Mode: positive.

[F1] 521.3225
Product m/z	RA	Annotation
476.3007	100	C27H42NO6+ (loss of CH3NO)
521.3223	30	C28H45N2O7+ (precursor)
173.1173	20	C9H17O3+
109.1012	18	C8H13+
248.1647	15	C15H22NO2+
137.0962	14	C9H13O+
260.1641	12	C16H22NO2+
471.2857	11	C27H39N2O5+ (loss of CH6O2)
155.1067	11	C9H15O2+
489.2961	10	C27H41N2O6+ (loss of CH4O)
444.2749	10	C26H38NO5+ (loss of C2H7NO2)
119.0856	8	C9H11+
178.0861	8	C10H12NO2+
190.0867	7	C11H12NO2+
461.2997	6	C26H41N2O5+ (loss of C2H4O2)
305.1848	6	C17H25N2O3+
95.0856	5	C7H11+
83.0858	4	C6H11+
What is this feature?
Ion C28H45N2O7+, likely [M+H]+ of C28H44N2O7; structure open. Observed at 4.8 min.

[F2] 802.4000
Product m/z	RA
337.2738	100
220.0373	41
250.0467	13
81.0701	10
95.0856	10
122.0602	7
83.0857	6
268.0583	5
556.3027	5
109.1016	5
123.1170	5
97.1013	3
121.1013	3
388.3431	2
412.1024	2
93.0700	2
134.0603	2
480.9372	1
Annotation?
Fragments with one fitting formula: 122.0602 C7H8NO+, 95.0856 C7H11+, 83.0857 C6H11+, 81.0701 C6H9+. Observed at 4.8 min.

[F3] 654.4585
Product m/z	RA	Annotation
439.3571	100
421.3463	58
367.2998	48
217.1590	42	C15H21O+
203.1796	33	C15H23+
147.1170	31	C11H15+
161.1326	26	C12H17+
219.1748	25	C15H23O+
109.1012	25	C8H13+
95.0856	22	C7H11+
121.1011	22	C9H13+
133.1010	19	C10H13+
135.1164	19	C10H15+
175.1483	19	C13H19+
159.1171	18	C12H15+
119.0854	17	C9H11+
127.1118	17	C8H15O+
189.1640	16	C14H21+
Annotation?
Ion C36H64NO9+, likely [M+NH4]+ of C36H60O9; structure open. Observed at 4.7 min.

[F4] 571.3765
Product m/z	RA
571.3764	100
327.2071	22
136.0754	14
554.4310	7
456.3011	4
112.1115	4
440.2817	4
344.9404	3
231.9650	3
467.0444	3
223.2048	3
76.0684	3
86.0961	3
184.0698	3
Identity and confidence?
Fragments with one fitting formula: 112.1115 C7H14N+, 86.0961 C5H12N+. Observed at 4.7 min.

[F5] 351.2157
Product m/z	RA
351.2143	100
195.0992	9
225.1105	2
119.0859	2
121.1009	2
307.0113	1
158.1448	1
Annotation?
Fragments with one fitting formula: 121.1009 C9H13+, 119.0859 C9H11+. Observed at 4.5 min.

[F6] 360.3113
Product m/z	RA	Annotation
88.0758	100	C4H10NO+
293.2107	49
360.3112	27	C20H42NO4+ (precursor)
99.0805	24	C6H11O+
151.1118	20	C10H15O+
195.1380	18	C12H19O2+
342.3005	12	C20H40NO3+ (loss of H2O)
95.0855	11	C7H11+
155.1067	11	C9H15O2+
275.2002	10
109.1012	8	C8H13+
81.0701	7	C6H9+
177.1275	6	C12H17O+
144.1020	6	C7H14NO2+
316.2847	6	C18H38NO3+ (loss of C2H4O)
324.2897	6	C20H38NO2+ (loss of 2 H2O)
137.0961	5	C9H13O+
173.1176	5	C9H17O3+
What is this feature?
Tentative composition C20H42NO4+. Observed at 4.7 min.

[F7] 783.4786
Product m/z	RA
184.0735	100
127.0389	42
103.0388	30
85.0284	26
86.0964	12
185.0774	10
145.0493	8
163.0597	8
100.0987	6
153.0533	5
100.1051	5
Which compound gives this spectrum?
Fragments with one fitting formula: 103.0388 C4H7O3+, 86.0964 C5H12N+, 85.0284 C4H5O2+. Observed at 4.7 min.

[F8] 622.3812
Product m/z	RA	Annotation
424.3058	100	C24H42NO5+
586.3566	41	C30H52NO10+ (loss of 2 H2O)
604.3698	40	C30H54NO11+ (loss of H2O)
442.3160	34	C24H44NO6+
406.2962	32
280.2635	29	C18H34NO+
304.2629	24	C20H34NO+
262.2541	24	C18H32N+
394.2925	14
295.0912	14
296.0946	13
556.3447	12
274.2538	11	C19H32N+
568.3492	10	C30H50NO9+ (loss of 3 H2O)
85.0284	10	C4H5O2+
388.2863	8
391.1860	7
322.2742	7	C20H36NO2+
What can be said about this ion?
Ion C30H56NO12+, likely [M+H]+ of C30H55NO12; structure open. Observed at 4.5 min.

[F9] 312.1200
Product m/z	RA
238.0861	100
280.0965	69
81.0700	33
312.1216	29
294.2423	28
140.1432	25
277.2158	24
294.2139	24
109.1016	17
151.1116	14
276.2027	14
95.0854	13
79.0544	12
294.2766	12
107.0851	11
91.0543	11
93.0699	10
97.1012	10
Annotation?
Fragments with one fitting formula: 140.1432 C9H18N+, 109.1016 C8H13+, 107.0851 C8H11+, 97.1012 C7H13+, 95.0854 C7H11+, 93.0699 C7H9+, 91.0543 C7H7+, 81.0700 C6H9+, 79.0544 C6H7+. Observed at 4.9 min.

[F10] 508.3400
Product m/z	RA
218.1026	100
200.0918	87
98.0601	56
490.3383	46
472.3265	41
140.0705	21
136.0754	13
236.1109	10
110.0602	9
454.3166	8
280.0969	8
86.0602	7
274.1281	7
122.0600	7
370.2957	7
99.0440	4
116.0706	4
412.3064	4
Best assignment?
Tentative formulas, best first: C25H51NO7P+ 0.52. If right, neutral C25H50NO7P, [M+H]+. Assuming C25H51NO7P+: fragment formulas: 370.2957 C21H40NO4+, 200.0918 C9H14NO4+, 140.0705 C7H10NO2+, 136.0754 C8H10NO+, 122.0600 C7H8NO+, 116.0706 C5H10NO2+, 110.0602 C6H8NO+, 99.0440 C5H7O2+, 98.0601 C5H8NO+, 86.0602 C4H8NO+. Observed at 4.5 min.

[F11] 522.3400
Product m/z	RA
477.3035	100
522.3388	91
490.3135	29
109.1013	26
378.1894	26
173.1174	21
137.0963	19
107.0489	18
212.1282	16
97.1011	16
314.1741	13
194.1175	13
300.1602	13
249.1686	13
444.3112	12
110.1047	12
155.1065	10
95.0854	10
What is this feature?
Losses from the precursor: CH4O to 490.3135. Fragments with one fitting formula: 173.1174 C9H17O3+, 137.0963 C9H13O+, 109.1013 C8H13+, 97.1011 C7H13+, 95.0854 C7H11+. Observed at 4.7 min.

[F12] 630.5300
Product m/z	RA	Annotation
318.3001	100	C18H40NO3+
300.2889	17	C18H38NO2+
282.2786	16	C18H36NO+
264.2694	2
270.2789	2
483.3560	2
265.2525	1
155.1898	1
520.1182	1
81.0700	1
239.1989	1
141.1504	1
What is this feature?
Tentative composition C36H72NO7+. Observed at 4.9 min.

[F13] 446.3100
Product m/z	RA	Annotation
88.0394	100	C3H6NO2+
118.0498	36	C4H8NO3+
386.2900	28	C21H40NO5+ (loss of C2H4O2)
368.2805	27	C21H38NO4+ (loss of C2H6O3)
138.0548	6	C7H8NO2+
350.2685	6	C21H36NO3+ (loss of C2H8O4)
95.0856	4
160.0604	4
290.2483	3
165.0542	3
109.1011	2
81.0702	2
435.1591	2
301.2133	2
102.0549	2
324.1606	2
397.0188	2
119.0857	2
Which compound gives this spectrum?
Ion C23H44NO7+, likely [M+H]+ of C23H43NO7; structure open. Observed at 4.3 min.

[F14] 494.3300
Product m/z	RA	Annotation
204.0868	100	C8H14NO5+
260.1126	72	C11H18NO6+
83.0493	26	C5H7O+
222.0972	23	C8H16NO6+
242.1023	20	C11H16NO5+
186.0760	14	C8H12NO4+
278.1236	14	C11H20NO7+
458.3126	12	C24H44NO7+ (loss of 2 H2O)
476.3227	8	C24H46NO8+ (loss of H2O)
97.0282	6	C5H5O2+
494.3325	6	C24H48NO9+ (precursor)
84.0445	6	C4H6NO+
128.0705	4	C6H10NO2+
162.0759	4	C6H12NO4+
99.0442	4	C5H7O2+
440.3007	4
110.0601	4
168.0655	4
Identity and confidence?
Ion C24H48NO9+, likely [M+H]+ of C24H47NO9; structure open. Observed at 4.4 min.

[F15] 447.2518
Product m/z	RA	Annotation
133.0649	100	C9H9O+
335.2579	90	C21H35O3+
112.9999	30	CH6O4P+
81.0701	22	C6H9+
169.0259	22	C4H10O5P+
261.2213	21	C18H29O+
243.2106	19	C18H27+
95.0856	18	C7H11+
121.1014	13	C9H13+
109.1014	12	C8H13+
135.1170	11	C10H15+
93.0699	11	C7H9+
79.0544	9	C6H7+
107.0856	9	C8H11+
173.1324	8	C13H17+
123.1169	7	C9H15+
105.0702	7	C8H9+
279.1225	7
What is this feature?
Tentative composition C22H40O7P+. Observed at 4.5 min.
Possible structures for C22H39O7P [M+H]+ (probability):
- 17% CCC=CCC=CCC=CCCCCCCCC(=O)OCC(O)COP(=O)(O)OC (in silico)
- 83% none of these

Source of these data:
Organism or sample type: Zea mays, Bacillus subtilis
Mass spectrometer: Q-Exactive
Preparation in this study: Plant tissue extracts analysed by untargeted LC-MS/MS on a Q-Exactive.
Sample: material: seed; time: time point T4
Project: Corn Time Laps II
Accession: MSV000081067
